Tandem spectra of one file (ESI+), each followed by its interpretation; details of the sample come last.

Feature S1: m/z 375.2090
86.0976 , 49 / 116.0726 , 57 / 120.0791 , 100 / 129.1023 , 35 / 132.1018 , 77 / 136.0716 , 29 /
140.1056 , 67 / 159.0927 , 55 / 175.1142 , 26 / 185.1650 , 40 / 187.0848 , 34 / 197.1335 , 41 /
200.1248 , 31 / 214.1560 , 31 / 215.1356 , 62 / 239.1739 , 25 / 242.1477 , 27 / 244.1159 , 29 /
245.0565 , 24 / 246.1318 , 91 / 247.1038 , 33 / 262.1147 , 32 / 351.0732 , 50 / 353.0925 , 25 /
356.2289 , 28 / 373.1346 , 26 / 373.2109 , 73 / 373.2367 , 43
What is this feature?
By mass alone: 129.1023 C6H13N2O+. RT = 162 s

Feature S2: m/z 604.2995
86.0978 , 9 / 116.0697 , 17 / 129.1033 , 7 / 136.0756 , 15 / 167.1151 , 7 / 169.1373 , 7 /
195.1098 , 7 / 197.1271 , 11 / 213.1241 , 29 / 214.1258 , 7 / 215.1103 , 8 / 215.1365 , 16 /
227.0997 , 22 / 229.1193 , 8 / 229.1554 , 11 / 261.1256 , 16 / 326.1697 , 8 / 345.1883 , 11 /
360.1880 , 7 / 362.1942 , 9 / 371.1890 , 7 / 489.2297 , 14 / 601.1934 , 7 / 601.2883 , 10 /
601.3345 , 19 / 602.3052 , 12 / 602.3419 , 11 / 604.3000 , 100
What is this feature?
By mass alone: 116.0697 C5H10NO2+. RT = 174 s

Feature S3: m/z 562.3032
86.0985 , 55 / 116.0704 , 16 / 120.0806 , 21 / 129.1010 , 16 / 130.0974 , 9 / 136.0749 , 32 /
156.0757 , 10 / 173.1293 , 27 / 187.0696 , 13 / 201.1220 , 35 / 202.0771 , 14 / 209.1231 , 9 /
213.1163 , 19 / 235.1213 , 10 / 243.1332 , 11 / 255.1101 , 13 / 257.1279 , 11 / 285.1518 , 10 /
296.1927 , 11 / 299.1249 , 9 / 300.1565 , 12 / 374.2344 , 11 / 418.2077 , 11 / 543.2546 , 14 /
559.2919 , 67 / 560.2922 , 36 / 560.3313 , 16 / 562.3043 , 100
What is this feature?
By mass alone: 156.0757 C6H10N3O2+, 120.0806 C8H10N+, 116.0704 C5H10NO2+. Possible markers: 120.0806 (phenylalanine immonium). RT = 178 s

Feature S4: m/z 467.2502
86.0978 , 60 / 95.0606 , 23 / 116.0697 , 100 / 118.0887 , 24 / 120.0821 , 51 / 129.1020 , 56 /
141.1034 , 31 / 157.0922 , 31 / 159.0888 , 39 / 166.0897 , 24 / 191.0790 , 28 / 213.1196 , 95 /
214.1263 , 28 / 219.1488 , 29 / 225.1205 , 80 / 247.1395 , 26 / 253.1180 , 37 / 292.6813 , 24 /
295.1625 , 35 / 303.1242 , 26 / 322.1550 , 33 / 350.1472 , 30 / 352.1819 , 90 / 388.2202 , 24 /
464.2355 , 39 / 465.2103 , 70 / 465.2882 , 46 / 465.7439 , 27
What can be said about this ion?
By mass alone: 116.0697 C5H10NO2+, 95.0606 C5H7N2+. RT = 181 s

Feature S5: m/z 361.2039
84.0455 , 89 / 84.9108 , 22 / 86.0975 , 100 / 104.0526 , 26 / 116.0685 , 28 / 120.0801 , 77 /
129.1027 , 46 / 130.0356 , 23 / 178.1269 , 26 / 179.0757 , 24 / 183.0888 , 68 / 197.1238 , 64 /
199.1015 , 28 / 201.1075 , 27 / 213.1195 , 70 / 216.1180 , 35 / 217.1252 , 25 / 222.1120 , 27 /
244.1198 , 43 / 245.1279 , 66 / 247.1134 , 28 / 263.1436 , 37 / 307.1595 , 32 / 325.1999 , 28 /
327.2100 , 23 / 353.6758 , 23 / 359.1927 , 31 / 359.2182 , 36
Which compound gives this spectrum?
By mass alone: 129.1027 C6H13N2O+, 120.0801 C8H10N+. Possible markers: 120.0801 (phenylalanine immonium). RT = 181 s

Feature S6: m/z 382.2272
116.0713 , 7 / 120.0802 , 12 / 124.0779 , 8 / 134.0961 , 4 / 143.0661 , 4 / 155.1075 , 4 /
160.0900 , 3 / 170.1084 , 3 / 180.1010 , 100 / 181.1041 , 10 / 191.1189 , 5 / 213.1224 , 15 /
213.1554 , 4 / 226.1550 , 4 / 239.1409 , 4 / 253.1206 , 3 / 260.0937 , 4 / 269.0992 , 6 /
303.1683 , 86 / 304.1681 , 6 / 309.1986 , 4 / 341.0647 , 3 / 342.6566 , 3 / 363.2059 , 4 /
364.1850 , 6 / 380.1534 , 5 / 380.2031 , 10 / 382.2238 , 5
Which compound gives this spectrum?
By mass alone: 120.0802 C8H10N+, 116.0713 C5H10NO2+. RT = 197 s

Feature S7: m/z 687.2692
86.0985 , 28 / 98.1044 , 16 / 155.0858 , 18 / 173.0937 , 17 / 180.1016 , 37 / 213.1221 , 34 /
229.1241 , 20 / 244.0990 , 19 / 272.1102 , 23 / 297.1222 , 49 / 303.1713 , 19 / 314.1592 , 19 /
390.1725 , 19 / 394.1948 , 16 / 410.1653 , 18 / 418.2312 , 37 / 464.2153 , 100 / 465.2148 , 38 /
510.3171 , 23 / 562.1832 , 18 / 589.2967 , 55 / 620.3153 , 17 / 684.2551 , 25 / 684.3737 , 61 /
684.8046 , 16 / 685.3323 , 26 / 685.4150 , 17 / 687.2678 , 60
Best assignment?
Mass differences fit H3PO4 to 589.2967. By mass alone: 155.0858 C12H11+. RT = 215 s

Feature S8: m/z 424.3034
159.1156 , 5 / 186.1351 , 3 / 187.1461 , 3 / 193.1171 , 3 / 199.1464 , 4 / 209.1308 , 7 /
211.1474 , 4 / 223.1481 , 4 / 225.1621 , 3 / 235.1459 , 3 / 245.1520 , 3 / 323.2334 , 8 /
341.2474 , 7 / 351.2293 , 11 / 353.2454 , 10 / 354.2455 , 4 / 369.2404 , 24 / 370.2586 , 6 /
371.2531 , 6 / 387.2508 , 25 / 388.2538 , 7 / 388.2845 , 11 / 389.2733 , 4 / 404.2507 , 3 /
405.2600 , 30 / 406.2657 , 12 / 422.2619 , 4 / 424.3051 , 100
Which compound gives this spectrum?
Best ion formula, uncertain: C24H42NO5+. RT = 247 s

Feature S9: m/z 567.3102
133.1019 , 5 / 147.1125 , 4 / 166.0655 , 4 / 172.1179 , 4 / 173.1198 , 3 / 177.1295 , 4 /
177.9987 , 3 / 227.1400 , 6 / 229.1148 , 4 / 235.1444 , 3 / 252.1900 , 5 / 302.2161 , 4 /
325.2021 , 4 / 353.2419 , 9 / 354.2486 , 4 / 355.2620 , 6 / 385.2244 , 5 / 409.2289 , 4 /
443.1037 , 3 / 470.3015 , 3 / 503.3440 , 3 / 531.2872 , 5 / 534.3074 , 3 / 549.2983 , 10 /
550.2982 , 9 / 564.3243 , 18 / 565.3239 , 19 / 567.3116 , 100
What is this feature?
Mass differences fit H2O to 549.2983, 2 H2O to 531.2872. By mass alone: 172.1179 C6H14N5O+. RT = 321 s

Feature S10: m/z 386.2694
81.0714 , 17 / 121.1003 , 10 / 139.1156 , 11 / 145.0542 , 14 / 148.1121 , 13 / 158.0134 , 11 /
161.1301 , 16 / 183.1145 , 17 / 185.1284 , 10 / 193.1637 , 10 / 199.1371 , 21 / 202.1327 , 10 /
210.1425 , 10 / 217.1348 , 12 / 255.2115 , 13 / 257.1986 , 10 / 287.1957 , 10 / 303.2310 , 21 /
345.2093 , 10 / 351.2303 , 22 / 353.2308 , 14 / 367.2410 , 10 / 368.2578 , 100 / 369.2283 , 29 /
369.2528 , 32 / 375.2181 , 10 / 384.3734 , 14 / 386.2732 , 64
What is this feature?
Mass differences fit H2O to 368.2578. By mass alone: 148.1121 C10H14N+, 121.1003 C9H13+. RT = 354 s

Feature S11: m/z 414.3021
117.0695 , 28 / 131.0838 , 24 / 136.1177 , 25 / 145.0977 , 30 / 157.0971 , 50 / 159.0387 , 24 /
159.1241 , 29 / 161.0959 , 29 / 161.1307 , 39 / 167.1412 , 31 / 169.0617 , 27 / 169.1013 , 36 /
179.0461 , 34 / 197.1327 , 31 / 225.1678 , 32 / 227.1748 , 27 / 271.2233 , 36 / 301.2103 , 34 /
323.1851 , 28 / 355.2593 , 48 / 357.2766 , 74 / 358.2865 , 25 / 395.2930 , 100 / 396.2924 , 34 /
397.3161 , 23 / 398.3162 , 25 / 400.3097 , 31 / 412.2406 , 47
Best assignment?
Mass differences fit H2O to 396.2924. By mass alone: 169.1013 C13H13+, 117.0695 C9H9+. RT = 372 s

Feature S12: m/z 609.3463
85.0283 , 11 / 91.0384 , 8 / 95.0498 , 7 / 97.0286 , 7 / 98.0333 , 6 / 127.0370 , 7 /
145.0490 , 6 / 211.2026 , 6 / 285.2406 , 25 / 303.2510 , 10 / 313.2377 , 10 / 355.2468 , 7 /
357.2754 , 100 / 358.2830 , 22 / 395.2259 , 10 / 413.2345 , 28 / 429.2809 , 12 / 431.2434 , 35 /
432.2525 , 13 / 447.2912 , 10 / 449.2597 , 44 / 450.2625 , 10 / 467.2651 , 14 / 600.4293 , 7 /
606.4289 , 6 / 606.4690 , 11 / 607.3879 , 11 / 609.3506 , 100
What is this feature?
Mass differences fit C12H20O10 to 285.2406. By mass alone: 97.0286 C5H5O2+, 95.0498 C6H7O+, 91.0384 C3H7O3+, 85.0283 C4H5O2+. RT = 408 s

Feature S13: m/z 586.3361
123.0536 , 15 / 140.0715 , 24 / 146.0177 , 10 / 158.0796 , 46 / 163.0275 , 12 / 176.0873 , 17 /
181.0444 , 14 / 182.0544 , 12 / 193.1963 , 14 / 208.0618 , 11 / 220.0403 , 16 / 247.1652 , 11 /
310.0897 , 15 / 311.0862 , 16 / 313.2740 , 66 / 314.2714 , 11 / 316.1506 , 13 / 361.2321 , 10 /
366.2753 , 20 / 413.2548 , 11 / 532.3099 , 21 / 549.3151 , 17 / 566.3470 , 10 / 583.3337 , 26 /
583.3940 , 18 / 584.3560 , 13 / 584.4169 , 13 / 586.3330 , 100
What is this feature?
Best ion formula, uncertain: C26H53NO11P+. A better scan would help confirm this. RT = 450 s

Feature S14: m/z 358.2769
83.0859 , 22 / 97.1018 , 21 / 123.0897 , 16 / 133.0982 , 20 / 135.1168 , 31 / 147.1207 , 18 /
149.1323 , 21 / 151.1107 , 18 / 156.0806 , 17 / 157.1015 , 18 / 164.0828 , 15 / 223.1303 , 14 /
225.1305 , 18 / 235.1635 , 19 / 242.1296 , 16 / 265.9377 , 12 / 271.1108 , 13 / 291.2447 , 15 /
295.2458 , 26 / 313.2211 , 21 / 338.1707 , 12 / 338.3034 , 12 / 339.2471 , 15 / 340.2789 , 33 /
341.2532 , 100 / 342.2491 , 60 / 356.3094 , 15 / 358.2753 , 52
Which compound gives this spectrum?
Mass differences fit C2H7N to 313.2211. By mass alone: 157.1015 C12H13+, 156.0806 C11H10N+, 149.1323 C11H17+, 135.1168 C10H15+, 97.1018 C7H13+, 83.0859 C6H11+. RT = 451 s

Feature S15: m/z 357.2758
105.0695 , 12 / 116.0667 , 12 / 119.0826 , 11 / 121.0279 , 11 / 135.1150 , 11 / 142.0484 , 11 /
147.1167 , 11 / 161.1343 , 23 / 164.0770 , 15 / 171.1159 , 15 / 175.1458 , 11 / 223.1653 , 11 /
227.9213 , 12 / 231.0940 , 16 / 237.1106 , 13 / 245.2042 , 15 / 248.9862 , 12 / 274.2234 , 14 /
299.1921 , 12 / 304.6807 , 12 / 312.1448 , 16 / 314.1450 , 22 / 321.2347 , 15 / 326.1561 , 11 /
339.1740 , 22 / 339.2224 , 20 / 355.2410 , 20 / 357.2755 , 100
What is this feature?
Best ion formula, uncertain: C24H37O2+. A better scan would help confirm this. Much of the strong signal is not assigned to this ion. RT = 461 s

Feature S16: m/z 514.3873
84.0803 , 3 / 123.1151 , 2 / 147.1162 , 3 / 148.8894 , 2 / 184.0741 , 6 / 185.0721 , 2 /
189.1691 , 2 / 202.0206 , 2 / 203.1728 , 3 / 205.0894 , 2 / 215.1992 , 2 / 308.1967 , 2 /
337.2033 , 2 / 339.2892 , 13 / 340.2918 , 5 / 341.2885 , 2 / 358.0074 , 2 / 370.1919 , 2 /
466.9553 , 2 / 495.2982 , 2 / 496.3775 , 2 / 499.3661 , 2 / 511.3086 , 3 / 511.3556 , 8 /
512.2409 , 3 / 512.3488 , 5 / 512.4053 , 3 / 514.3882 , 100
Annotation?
Mass differences fit H2O to 496.3775. By mass alone: 147.1162 C11H15+, 84.0803 C5H10N+. Possible markers: 84.0803 (lysine or pipecolate immonium). RT = 486 s

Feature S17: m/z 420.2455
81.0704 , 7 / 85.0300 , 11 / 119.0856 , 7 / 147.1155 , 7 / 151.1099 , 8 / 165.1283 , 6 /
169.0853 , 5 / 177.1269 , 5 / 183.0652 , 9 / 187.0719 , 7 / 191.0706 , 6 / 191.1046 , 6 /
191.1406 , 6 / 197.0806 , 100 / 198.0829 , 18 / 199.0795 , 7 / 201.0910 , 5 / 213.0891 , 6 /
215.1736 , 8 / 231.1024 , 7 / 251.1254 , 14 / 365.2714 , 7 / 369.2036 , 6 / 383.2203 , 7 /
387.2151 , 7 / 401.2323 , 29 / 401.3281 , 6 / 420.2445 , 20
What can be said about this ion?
Best ion formula, uncertain: C24H35O6+. What was isolated is the M+1 isotope of that ion. (p = 0.59). RT = 487 s

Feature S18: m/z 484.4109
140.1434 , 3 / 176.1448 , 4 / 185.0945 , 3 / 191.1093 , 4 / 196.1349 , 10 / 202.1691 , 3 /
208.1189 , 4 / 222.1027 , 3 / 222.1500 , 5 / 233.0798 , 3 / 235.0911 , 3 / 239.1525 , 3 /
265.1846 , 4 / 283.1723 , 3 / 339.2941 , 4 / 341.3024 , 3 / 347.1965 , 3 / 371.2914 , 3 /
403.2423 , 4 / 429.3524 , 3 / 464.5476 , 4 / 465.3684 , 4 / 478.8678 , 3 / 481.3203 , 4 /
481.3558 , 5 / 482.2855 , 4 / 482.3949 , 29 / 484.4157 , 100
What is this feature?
By mass alone: 140.1434 C9H18N+. RT = 564 s

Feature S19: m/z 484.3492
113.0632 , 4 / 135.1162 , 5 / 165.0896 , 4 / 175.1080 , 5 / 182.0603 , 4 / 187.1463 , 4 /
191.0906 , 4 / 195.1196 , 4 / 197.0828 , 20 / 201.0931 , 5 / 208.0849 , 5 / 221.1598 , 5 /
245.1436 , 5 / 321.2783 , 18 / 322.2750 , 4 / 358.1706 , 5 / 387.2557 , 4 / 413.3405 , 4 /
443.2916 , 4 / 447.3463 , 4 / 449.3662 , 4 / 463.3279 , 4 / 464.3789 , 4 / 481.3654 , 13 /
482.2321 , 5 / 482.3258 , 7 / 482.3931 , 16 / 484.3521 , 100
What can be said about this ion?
By mass alone: 135.1162 C10H15+. RT = 589 s

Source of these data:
Organism: Mus musculus
Acquired on: maXis
Preparation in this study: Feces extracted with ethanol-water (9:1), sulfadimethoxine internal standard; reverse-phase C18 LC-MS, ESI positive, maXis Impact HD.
Time: 6 months
Strain: C57Bl/6
Method: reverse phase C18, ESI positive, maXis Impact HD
Extract: ethanol-water (9:1)
Material: feces
Antibiotics: none
Treatment: high-fat diet
Health: T1d, NASH driven HCC
Title: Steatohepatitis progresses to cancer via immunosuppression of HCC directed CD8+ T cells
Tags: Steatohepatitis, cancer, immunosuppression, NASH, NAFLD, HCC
